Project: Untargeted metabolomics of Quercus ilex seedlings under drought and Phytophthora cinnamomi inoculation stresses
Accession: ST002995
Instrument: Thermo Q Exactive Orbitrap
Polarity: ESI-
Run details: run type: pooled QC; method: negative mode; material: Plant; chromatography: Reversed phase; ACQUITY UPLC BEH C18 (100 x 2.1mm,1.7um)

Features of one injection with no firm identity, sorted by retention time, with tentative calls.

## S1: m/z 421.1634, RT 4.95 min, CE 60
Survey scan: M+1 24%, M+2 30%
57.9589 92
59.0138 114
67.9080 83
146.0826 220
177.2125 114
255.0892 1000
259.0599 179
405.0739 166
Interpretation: Small ions: 146.0826 C6H12NO3-, 59.0138 C2H3O2-.

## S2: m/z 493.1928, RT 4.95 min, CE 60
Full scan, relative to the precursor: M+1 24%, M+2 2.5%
59.0138 132 "C2H3O2-"
97.0295 289 "C5H5O2-"
114.9514 298
119.8771 157
153.0565 289 "C8H9O3-"
181.0510 955 "C9H9O4-"
195.8452 195
195.8619 203
196.0744 430 "C10H12O4-•"
211.0977 1000 "C11H15O4-"
323.3970 217
333.7582 190
393.9720 227
Interpretation: Ion C21H33O13-, likely [M+HCOO]- of C20H32O11; structure open. Estimated probability 0.74.
Candidates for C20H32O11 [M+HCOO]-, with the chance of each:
0.11 COc1cc(OC(CO)COC2OC(CO)C(O)C(O)C2O)c(OC)cc1CCCO
0.05 COc1cc(CCCO)cc(OC)c1OC(CO)COC1OC(CO)C(O)C(O)C1O (in silico)
0.84 none of these

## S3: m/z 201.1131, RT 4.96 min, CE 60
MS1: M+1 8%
59.0139 1000 "C2H3O2-"
201.1136 167 "C10H17O4- (precursor)"
Interpretation: Ion C10H17O4-, likely [M-H]- of C10H18O4; structure open. Estimated probability 0.87.

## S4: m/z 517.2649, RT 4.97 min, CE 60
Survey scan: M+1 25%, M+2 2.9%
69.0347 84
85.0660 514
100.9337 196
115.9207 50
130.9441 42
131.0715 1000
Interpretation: Tentative formulas, best first: C25H41O11- (61% of fragment height). If right, neutral C25H42O11, [M-H]-. If C25H41O11-: fragments: 131.0715 C6H11O3-, 85.0660 C5H9O-, 69.0347 C4H5O-.

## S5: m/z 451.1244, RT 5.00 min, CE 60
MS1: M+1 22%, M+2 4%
59.0139 159 "C2H3O2-"
71.0140 72 "C3H3O2-"
78.0113 88
89.0243 37 "C3H5O3-"
95.0137 46 "C5H3O2-"
107.0139 139
123.0089 196
124.0167 405 "C6H4O3-•"
125.0248 204 "C6H5O3-"
151.0041 95
168.0064 37
169.0147 146 "C7H5O5-"
271.0461 48 "C11H11O8-"
451.1250 1000 "C21H23O11- (precursor)"
Interpretation: Tentatively 6'-O-Galloylsalidroside, O=C(OCC1OC(OCCc2ccc(O)cc2)C(O)C(O)C1O)c1cc(O)c(O)c(O)c1 or a related isomer (C21H24O11, [M-H]-). Estimated probability 0.55.
Candidates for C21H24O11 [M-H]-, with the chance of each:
0.55 6'-O-Galloylsalidroside, O=C(OCC1OC(OCCc2ccc(O)cc2)C(O)C(O)C1O)c1cc(O)c(O)c(O)c1
0.03 O=C(OC1C(O)C(CO)OC(OCCc2ccc(O)cc2)C1O)c1cc(O)c(O)c(O)c1
0.42 none of these

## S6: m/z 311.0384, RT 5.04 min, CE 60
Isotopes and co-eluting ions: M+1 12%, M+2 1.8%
68.9959 1000 "CF3-"
112.9857 357 "C2F3O2-"
124.0169 31
146.9615 22
197.0464 67
Interpretation: Likely Ethyl gallate, CCOC(=O)c1cc(O)c(O)c(O)c1 (C9H10O5, [M+CF3COO]-). Class: Benzene and substituted derivatives. This ion alone may not settle the call. Estimated probability 0.87.

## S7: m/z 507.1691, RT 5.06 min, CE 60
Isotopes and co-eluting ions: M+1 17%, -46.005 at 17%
59.0139 68 "C2H3O2-"
68.9958 1000 "CH2NaO2-"
71.0139 48 "C3H3O2-"
89.0245 35
101.0245 25
112.9857 474 "C2H2NaO4-"
121.0293 23
249.0636 22
371.0981 20
Interpretation: Best ion formula, uncertain: C19H32NaO14-. This ion alone may not settle the call. Estimated probability 0.57.

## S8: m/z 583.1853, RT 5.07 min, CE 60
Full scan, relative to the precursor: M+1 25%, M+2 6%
62.9759 39
68.9958 1000 "CH2NaO2-"
106.9654 44
112.9858 687 "C2H2NaO4-"
467.5668 52
483.1849 60
Interpretation: Best ion formula, uncertain: C21H36NaO17-. This ion alone may not settle the call. Estimated probability 0.87.

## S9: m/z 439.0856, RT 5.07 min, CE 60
59.0139 1000 "C2H3O2-"
71.0139 430 "C3H3O2-"
73.0295 293 "C3H5O2-"
85.0297 164 "C4H5O2-"
89.0245 339 "C3H5O3-"
101.0246 377 "C4H5O3-"
103.0403 142 "C4H7O3-"
113.0247 113 "C5H5O3-"
119.0351 144 "C4H7O4-"
121.0296 327 "C7H5O2-"
143.0351 109 "C6H7O4-"
163.0613 285 "C6H11O5-"
205.0719 213 "C8H13O6-"
249.0620 286 "C9H13O8-"
Interpretation: Ion C17H20NaO12-, likely [M-H+HCOONa]- of C16H20O10; structure open. This ion alone may not settle the call. Estimated probability 0.75. The spectrum may be mixed.

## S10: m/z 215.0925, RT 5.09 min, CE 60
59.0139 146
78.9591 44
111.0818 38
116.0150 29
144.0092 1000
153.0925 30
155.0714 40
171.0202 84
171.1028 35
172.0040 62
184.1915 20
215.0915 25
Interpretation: Best ion formula, uncertain: C10H15O5-. This scan alone may not settle the call. The spectrum may be mixed.

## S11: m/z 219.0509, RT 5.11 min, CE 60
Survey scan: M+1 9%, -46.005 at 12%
67.0188 380 "C4H3O-"
93.0347 1000 "C6H5O-"
94.9073 225
100.0229 269
102.9299 257
123.1153 271
173.0461 780 "C7H9O5-"
179.1834 309
Interpretation: The ion is C8H11O7-. This scan alone may not settle the call. Estimated probability 0.98.

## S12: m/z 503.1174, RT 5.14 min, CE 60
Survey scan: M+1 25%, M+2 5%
68.9959 1000 "CH2NaO2-"
112.9858 445 "C2H2NaO4-"
227.0717 35
Interpretation: Best ion formula, uncertain: C22H24NaO12-. This ion alone may not settle the call. Estimated probability 0.88.

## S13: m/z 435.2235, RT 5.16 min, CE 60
143.0503 210 "C10H7O-"
157.0663 24
159.0818 41 "C11H11O-"
181.0661 25
182.0737 29
183.0815 43 "C13H11O-"
185.0610 177 "C12H9O2-"
227.0717 1000 "C14H11O3-"
228.0751 66
Interpretation: Best ion formula, uncertain: C20H35O10-. Estimated probability 0.59. The spectrum may be mixed.

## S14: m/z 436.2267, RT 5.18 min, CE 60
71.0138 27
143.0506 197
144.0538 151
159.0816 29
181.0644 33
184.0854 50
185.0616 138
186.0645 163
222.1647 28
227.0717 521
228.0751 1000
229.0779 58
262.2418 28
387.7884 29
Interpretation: The ion is C20H35O10-. The selected precursor is its M+1 isotope peak. The spectrum may be mixed.

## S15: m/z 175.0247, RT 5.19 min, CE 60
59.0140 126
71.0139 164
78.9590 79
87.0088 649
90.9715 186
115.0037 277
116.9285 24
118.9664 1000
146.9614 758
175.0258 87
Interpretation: The ion is C6H7O6-. Much of the strong signal is not assigned to this ion. The spectrum may be mixed.
